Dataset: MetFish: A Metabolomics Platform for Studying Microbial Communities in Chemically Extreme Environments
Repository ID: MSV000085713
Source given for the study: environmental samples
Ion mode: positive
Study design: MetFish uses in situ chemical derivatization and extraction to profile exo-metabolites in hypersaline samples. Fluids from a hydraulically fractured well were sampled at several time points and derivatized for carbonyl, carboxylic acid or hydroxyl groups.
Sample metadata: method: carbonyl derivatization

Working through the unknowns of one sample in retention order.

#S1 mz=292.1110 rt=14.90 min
292.1112  0.56 [precursor]
277.0876  0.14
237.0771  0.08
236.0739  1.00 [C12H14NO2S+ (loss of C2H4N2)]
221.0506  0.15
203.0941  0.16
186.1152  0.06
174.0915  0.08
172.1083  0.03
172.0755  0.04
171.1042  0.45
170.0966  0.04
160.0755  0.03
157.0883  0.05
Call: [M+H]+ of C14H17N3O2S; best candidate, uncertain: CC=NNS(=O)(=O)c1cccc2c(N(C)C)cccc12. Confidence 0.57.
Chance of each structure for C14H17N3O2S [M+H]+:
0.57 CC=NNS(=O)(=O)c1cccc2c(N(C)C)cccc12
0.43 other

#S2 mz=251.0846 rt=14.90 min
251.0845  1.00 [precursor]
237.0652  0.04
237.0451  0.14
236.0612  0.72
218.0629  0.03
174.0134  0.02
171.1042  0.07
170.0968  0.05 [C12H12N+ (loss of H3NO2S)]
89.0604  0.01
Call: Likely Dansylamide, CN(C)c1cccc2c(S(N)(=O)=O)cccc12 (C12H14N2O2S, [M+H]+). Confidence 0.75.
Chance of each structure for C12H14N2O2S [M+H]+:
0.75 Dansylamide, CN(C)c1cccc2c(S(N)(=O)=O)cccc12
0.25 other

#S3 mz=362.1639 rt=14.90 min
234.0584  0.11 [C12H12NO2S+]
218.0629  0.08
186.1106  0.13
185.1071  0.18 [C12H13N2+]
174.0912  0.19
174.0133  0.09
170.0964  0.49 [C12H12N+]
128.1057  0.11
127.0981  0.25 [C5H11N4+]
126.0903  0.09
113.0825  0.26 [C4H9N4+]
112.0873  0.31 [C5H10N3+]
71.0610  1.00 [C3H7N2+]
58.0659  0.10 [C3H8N+]
Call: Best ion formula, uncertain: C17H24N5O2S+. Confidence 0.66.

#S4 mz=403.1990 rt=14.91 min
177.1125  0.06 [C8H17O4+]
170.1526  0.38
169.1448  0.18
168.1368  0.16
153.1136  0.08
133.0860  0.31 [C6H13O3+]
113.1073  0.06
111.0920  0.06
96.0810  0.06
89.0602  1.00 [C4H9O2+]
85.1017  0.47 [C6H13+]
73.0655  0.06 [C4H9O+]
72.0814  0.25
69.0704  0.07 [C5H9+]
Call: [M+H]+ of C16H34O9S; a weak lead is CCCCCCOCCOCCOCCOCCOCCOS(=O)(=O)O or something close to it. Likely class: Organic sulfuric acids and derivatives. Confidence 0.52.
Chance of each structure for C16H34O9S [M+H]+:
0.39 CCCCCCOCCOCCOCCOCCOCCOS(=O)(=O)O
0.61 other

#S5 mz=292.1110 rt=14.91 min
292.1112  0.55 [precursor]
277.0878  0.13
237.0779  0.09
236.0739  1.00 [C12H14NO2S+ (loss of C2H4N2)]
221.0503  0.16
203.0941  0.15
186.1153  0.07
174.0913  0.08
172.1078  0.03
172.0756  0.04
171.1042  0.46
170.0965  0.04 [C12H12N+]
160.0755  0.05 [C10H10NO+]
157.0885  0.04
Call: [M+H]+ of C14H17N3O2S; best candidate, uncertain: CC=NNS(=O)(=O)c1cccc2c(N(C)C)cccc12. Likely class: Naphthalenes. Confidence 0.57.
Chance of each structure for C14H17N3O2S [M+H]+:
0.57 CC=NNS(=O)(=O)c1cccc2c(N(C)C)cccc12
0.43 other

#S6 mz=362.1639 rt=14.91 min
234.0583  0.10 [C12H12NO2S+]
218.0634  0.08 [C12H12NOS+]
186.1107  0.13
185.1074  0.16 [C12H13N2+]
174.0914  0.17
174.0132  0.08
170.0964  0.43 [C12H12N+]
128.1059  0.10
127.0982  0.22 [C5H11N4+]
126.0903  0.08
113.0825  0.25 [C4H9N4+]
112.0871  0.29 [C5H10N3+]
83.0610  0.08 [C4H7N2+]
71.0610  1.00 [C3H7N2+]
Call: Best ion formula, uncertain: C17H24N5O2S+. Confidence 0.66.

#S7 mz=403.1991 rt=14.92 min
170.1526  0.45
169.1448  0.22
168.1367  0.15
154.1335  0.05
153.1134  0.09
133.0860  0.31 [C6H13O3+]
129.1272  0.06 [C8H17O+]
113.1073  0.06
111.0919  0.06
96.0810  0.06
89.0602  1.00 [C4H9O2+]
85.1017  0.45 [C6H13+]
73.0653  0.06 [C4H9O+]
72.0814  0.35
Call: [M+H]+ of C16H34O9S; best candidate, uncertain: CCCCCCOCCOCCOCCOCCOCCOS(=O)(=O)O. Likely class: Organic sulfuric acids and derivatives. A better scan would help confirm this. Confidence 0.65.
Chance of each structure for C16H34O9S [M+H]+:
0.65 CCCCCCOCCOCCOCCOCCOCCOS(=O)(=O)O
0.35 other

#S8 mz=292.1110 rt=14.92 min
292.1113  0.58 [precursor]
277.0880  0.14
237.0771  0.09
236.0740  1.00 [C12H14NO2S+ (loss of C2H4N2)]
221.0504  0.17
203.0939  0.16
186.1153  0.07
174.0914  0.09
172.1085  0.03
172.0755  0.04 [C11H10NO+]
171.1042  0.47
170.0962  0.04 [C12H12N+]
160.0757  0.04
157.0883  0.05
Call: [M+H]+ of C14H17N3O2S; best candidate, uncertain: CC=NNS(=O)(=O)c1cccc2c(N(C)C)cccc12. Likely class: Naphthalenes. Confidence 0.57.
Chance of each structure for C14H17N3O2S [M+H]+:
0.57 CC=NNS(=O)(=O)c1cccc2c(N(C)C)cccc12
0.43 other

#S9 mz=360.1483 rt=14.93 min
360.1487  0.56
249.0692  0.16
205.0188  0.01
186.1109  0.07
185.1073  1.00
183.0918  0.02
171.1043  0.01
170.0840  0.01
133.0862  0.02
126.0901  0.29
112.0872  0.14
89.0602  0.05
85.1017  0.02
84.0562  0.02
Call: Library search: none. Formula: undetermined.

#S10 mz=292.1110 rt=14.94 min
292.1113  0.60 [precursor]
277.0877  0.14
237.0768  0.08
236.0739  1.00 [C12H14NO2S+ (loss of C2H4N2)]
221.0502  0.18
203.0940  0.16
198.1026  0.04
186.1150  0.07
174.0914  0.08
172.1082  0.04
172.0758  0.04 [C11H10NO+]
171.1042  0.45
160.0754  0.04
157.0887  0.05
Call: [M+H]+ of C14H17N3O2S; best candidate, uncertain: CC=NNS(=O)(=O)c1cccc2c(N(C)C)cccc12. Likely class: Naphthalenes. Confidence 0.57.
Chance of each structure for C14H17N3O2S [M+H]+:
0.57 CC=NNS(=O)(=O)c1cccc2c(N(C)C)cccc12
0.43 other

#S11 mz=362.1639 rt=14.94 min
234.0581  0.10 [C12H12NO2S+]
186.1105  0.15
185.1075  0.16 [C12H13N2+]
174.0912  0.18
174.0133  0.08
170.0964  0.45 [C12H12N+]
128.1059  0.09
127.0982  0.24 [C5H11N4+]
126.0903  0.09
113.0824  0.26 [C4H9N4+]
112.0871  0.33 [C5H10N3+]
83.0608  0.08 [C4H7N2+]
71.0610  1.00 [C3H7N2+]
58.0658  0.10 [C3H8N+]
Call: Best ion formula, uncertain: C17H24N5O2S+. Confidence 0.66.

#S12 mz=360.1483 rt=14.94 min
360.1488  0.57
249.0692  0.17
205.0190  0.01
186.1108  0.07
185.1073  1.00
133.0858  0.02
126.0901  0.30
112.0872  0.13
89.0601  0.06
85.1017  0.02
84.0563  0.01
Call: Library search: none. Formula: undetermined. By mass alone: 89.0601 C4H9O2+.

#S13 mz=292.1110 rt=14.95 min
292.1112  0.62 [precursor]
277.0876  0.13
237.0773  0.07
236.0739  1.00 [C12H14NO2S+ (loss of C2H4N2)]
221.0502  0.15
203.0941  0.17
198.1027  0.04 [C12H12N3+ (loss of C2H6O2S)]
186.1151  0.07
174.0913  0.07
172.0755  0.03
171.1042  0.45
170.0961  0.04 [C12H12N+]
160.0758  0.04 [C10H10NO+]
157.0883  0.05
Call: [M+H]+ of C14H17N3O2S; best candidate, uncertain: CC=NNS(=O)(=O)c1cccc2c(N(C)C)cccc12. Confidence 0.57.
Chance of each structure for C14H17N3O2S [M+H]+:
0.57 CC=NNS(=O)(=O)c1cccc2c(N(C)C)cccc12
0.43 other

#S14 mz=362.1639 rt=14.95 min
250.0759  0.09 [C10H12N5OS+]
234.0579  0.09
218.0637  0.10 [C12H12NOS+]
186.1105  0.15
185.1071  0.17 [C12H13N2+]
174.0914  0.17
170.0964  0.47 [C12H12N+]
128.1059  0.11
127.0981  0.24 [C5H11N4+]
126.0900  0.09
113.0824  0.27 [C4H9N4+]
112.0872  0.34 [C5H10N3+]
71.0610  1.00 [C3H7N2+]
58.0658  0.08 [C3H8N+]
Call: Best ion formula, uncertain: C17H24N5O2S+. Confidence 0.66.

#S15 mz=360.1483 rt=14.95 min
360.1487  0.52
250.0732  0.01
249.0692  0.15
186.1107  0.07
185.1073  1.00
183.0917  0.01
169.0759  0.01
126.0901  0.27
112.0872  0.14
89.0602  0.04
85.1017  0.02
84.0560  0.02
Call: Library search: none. Formula: undetermined.

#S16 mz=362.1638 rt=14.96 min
234.0581  0.11 [C12H12NO2S+]
186.1105  0.14
185.1073  0.17 [C12H13N2+]
174.0913  0.16
174.0136  0.10
170.0964  0.46 [C12H12N+]
128.1058  0.09
127.0982  0.21 [C5H11N4+]
126.0901  0.09
113.0824  0.23 [C4H9N4+]
112.0871  0.30 [C5H10N3+]
83.0609  0.08 [C4H7N2+]
71.0610  1.00 [C3H7N2+]
58.0658  0.08 [C3H8N+]
Call: Best ion formula, uncertain: C17H24N5O2S+. Confidence 0.66.

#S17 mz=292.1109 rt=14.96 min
292.1112  0.53 [precursor]
277.0875  0.12
237.0774  0.09
236.0739  1.00 [C12H14NO2S+ (loss of C2H4N2)]
221.0502  0.15
203.0939  0.17
198.1032  0.04
186.1151  0.06
174.0912  0.08
172.0754  0.04 [C11H10NO+]
171.1041  0.44
170.0963  0.04 [C12H12N+]
160.0753  0.04
157.0887  0.05
Call: [M+H]+ of C14H17N3O2S; best candidate, uncertain: CC=NNS(=O)(=O)c1cccc2c(N(C)C)cccc12. Likely class: Naphthalenes. Confidence 0.57.
Chance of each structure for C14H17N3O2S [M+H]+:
0.57 CC=NNS(=O)(=O)c1cccc2c(N(C)C)cccc12
0.43 other

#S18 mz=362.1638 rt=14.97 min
234.0585  0.09 [C12H12NO2S+]
218.0633  0.09 [C12H12NOS+]
186.1105  0.16
185.1073  0.18 [C12H13N2+]
174.0912  0.15
174.0132  0.07
170.0963  0.46 [C12H12N+]
128.1059  0.09
127.0982  0.21 [C5H11N4+]
126.0902  0.08
113.0825  0.26 [C4H9N4+]
112.0872  0.32 [C5H10N3+]
83.0608  0.10 [C4H7N2+]
71.0610  1.00 [C3H7N2+]
Call: Best ion formula, uncertain: C17H24N5O2S+. Confidence 0.66.

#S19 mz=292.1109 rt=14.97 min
292.1112  0.54 [precursor]
277.0877  0.13
237.0771  0.08
236.0739  1.00 [C12H14NO2S+ (loss of C2H4N2)]
221.0504  0.15
203.0939  0.15
198.1031  0.03
186.1151  0.07
174.0913  0.08
172.0760  0.04
171.1042  0.42
170.0960  0.04
160.0759  0.03
157.0885  0.05
Call: [M+H]+ of C14H17N3O2S; best candidate, uncertain: CC=NNS(=O)(=O)c1cccc2c(N(C)C)cccc12. Likely class: Naphthalenes. Confidence 0.57.
Chance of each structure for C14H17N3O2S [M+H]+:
0.57 CC=NNS(=O)(=O)c1cccc2c(N(C)C)cccc12
0.43 other

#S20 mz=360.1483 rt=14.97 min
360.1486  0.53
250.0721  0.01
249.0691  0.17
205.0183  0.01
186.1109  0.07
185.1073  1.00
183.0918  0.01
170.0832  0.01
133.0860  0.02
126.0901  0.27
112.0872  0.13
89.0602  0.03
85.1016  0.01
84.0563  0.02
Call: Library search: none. Formula: undetermined.

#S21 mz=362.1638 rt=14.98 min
234.0582  0.12 [C12H12NO2S+]
218.0638  0.07 [C12H12NOS+]
186.1105  0.15
185.1074  0.18 [C12H13N2+]
174.0914  0.18
174.0135  0.09
170.0964  0.41 [C12H12N+]
128.1059  0.11
127.0983  0.23 [C5H11N4+]
126.0901  0.09
113.0825  0.25 [C4H9N4+]
112.0871  0.29 [C5H10N3+]
83.0609  0.09 [C4H7N2+]
71.0610  1.00 [C3H7N2+]
Call: Best ion formula, uncertain: C17H24N5O2S+. Confidence 0.66.

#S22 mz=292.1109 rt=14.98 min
292.1111  0.61 [precursor]
277.0877  0.15
237.0769  0.10
236.0739  1.00 [C12H14NO2S+ (loss of C2H4N2)]
221.0503  0.17
203.0942  0.16
198.1023  0.04
186.1149  0.06
174.0912  0.09
172.0755  0.05 [C11H10NO+]
171.1041  0.45
170.0962  0.04
160.0756  0.04
157.0883  0.05
Call: [M+H]+ of C14H17N3O2S; best candidate, uncertain: CC=NNS(=O)(=O)c1cccc2c(N(C)C)cccc12. Likely class: Naphthalenes. Confidence 0.57.
Chance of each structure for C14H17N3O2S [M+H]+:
0.57 CC=NNS(=O)(=O)c1cccc2c(N(C)C)cccc12
0.43 other

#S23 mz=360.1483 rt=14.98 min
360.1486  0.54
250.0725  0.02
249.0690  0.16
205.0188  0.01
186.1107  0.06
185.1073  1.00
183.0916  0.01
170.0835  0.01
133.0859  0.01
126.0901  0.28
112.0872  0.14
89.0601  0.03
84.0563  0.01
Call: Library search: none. Formula: undetermined.

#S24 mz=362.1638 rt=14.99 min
234.0584  0.09 [C12H12NO2S+]
218.0640  0.07 [C12H12NOS+]
186.1102  0.14
185.1073  0.17 [C12H13N2+]
174.0914  0.19
174.0137  0.08
170.0964  0.42 [C12H12N+]
128.1058  0.07
127.0983  0.20 [C5H11N4+]
126.0901  0.10
113.0825  0.25 [C4H9N4+]
112.0872  0.27 [C5H10N3+]
83.0609  0.10 [C4H7N2+]
71.0610  1.00 [C3H7N2+]
Call: Best ion formula, uncertain: C17H24N5O2S+. Confidence 0.66.

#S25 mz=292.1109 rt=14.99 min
292.1112  0.56 [precursor]
277.0876  0.14
237.0772  0.09
236.0739  1.00 [C12H14NO2S+ (loss of C2H4N2)]
221.0505  0.19
203.0940  0.15
186.1152  0.07
174.0912  0.08
172.1081  0.04
172.0762  0.04
171.1042  0.42
170.0963  0.04
160.0757  0.04
157.0887  0.05
Call: [M+H]+ of C14H17N3O2S; best candidate, uncertain: CC=NNS(=O)(=O)c1cccc2c(N(C)C)cccc12. Likely class: Naphthalenes. Confidence 0.57.
Chance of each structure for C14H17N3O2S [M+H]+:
0.57 CC=NNS(=O)(=O)c1cccc2c(N(C)C)cccc12
0.43 other

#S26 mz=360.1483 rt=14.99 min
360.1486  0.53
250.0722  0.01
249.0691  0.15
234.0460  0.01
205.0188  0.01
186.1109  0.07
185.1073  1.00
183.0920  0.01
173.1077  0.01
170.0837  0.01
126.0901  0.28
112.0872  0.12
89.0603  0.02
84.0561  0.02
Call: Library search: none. Formula: undetermined.

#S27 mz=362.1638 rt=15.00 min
234.0580  0.08 [C12H12NO2S+]
186.1106  0.13
185.1072  0.17 [C12H13N2+]
174.0914  0.16
174.0131  0.08
170.0963  0.42 [C12H12N+]
128.1057  0.10
127.0981  0.23 [C5H11N4+]
126.0900  0.11
113.0825  0.23 [C4H9N4+]
112.0871  0.29 [C5H10N3+]
83.0608  0.08 [C4H7N2+]
71.0610  1.00 [C3H7N2+]
58.0658  0.08 [C3H8N+]
Call: Best ion formula, uncertain: C17H24N5O2S+. Confidence 0.66.

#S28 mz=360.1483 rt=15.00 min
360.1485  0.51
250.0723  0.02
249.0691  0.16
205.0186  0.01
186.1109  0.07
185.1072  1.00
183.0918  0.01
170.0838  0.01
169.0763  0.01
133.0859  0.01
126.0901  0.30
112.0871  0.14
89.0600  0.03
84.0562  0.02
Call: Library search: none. Formula: undetermined.

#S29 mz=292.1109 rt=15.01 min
292.1111  0.54 [precursor]
277.0874  0.12
237.0768  0.08
236.0738  1.00 [C12H14NO2S+ (loss of C2H4N2)]
221.0503  0.15
203.0939  0.18
198.1028  0.03
186.1151  0.06
174.0914  0.08
172.0756  0.04
171.1041  0.44
170.0963  0.03
160.0757  0.04
157.0885  0.06
Call: [M+H]+ of C14H17N3O2S; best candidate, uncertain: CC=NNS(=O)(=O)c1cccc2c(N(C)C)cccc12. Likely class: Naphthalenes. Confidence 0.57.
Chance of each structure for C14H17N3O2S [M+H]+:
0.57 CC=NNS(=O)(=O)c1cccc2c(N(C)C)cccc12
0.43 other
